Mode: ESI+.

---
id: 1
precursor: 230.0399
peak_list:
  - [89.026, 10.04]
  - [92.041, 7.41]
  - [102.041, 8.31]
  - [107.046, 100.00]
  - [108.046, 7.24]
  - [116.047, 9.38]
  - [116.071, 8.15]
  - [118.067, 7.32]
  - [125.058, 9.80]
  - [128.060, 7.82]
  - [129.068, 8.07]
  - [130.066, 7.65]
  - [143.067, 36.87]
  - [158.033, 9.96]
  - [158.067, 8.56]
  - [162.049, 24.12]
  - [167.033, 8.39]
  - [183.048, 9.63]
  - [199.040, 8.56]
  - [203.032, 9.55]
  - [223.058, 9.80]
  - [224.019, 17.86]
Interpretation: No confident match or formula. RT = 2.9 min

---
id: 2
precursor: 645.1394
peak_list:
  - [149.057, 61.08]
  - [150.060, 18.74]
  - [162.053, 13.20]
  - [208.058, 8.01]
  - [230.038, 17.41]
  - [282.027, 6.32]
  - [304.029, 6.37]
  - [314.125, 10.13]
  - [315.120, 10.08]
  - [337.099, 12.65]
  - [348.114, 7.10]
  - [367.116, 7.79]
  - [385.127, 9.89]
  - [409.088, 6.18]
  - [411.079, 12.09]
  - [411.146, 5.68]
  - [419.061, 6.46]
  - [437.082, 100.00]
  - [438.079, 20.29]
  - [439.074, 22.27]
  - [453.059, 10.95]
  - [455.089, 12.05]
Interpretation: Tentative composition C28H30NaO16+. Estimated probability 0.55. RT = 3.0 min.
Assigned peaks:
  m/z 455.089 C21H20NaO10+ loss of C7H10O6
  m/z 439.074 C26H15O7+
  m/z 411.079 C25H15O6+
  m/z 315.120 C18H19O5+

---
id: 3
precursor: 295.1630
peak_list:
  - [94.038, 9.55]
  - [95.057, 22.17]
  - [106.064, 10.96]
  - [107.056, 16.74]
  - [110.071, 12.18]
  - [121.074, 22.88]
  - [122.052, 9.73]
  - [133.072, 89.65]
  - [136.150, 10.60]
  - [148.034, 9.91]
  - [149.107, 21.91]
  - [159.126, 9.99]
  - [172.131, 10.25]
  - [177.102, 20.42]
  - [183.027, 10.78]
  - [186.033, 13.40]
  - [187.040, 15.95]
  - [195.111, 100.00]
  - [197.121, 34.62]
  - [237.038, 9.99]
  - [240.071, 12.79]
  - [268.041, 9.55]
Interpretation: Fragments with one fitting formula: 106.064 C7H8N+. RT = 3.0 min

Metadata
Species: Mus musculus
Mass spectrometer: maXis
Strain: C57BL/6NHsd
Material: feces
Title: Letrozole Treated Mice Fecal Metabolome
Accession: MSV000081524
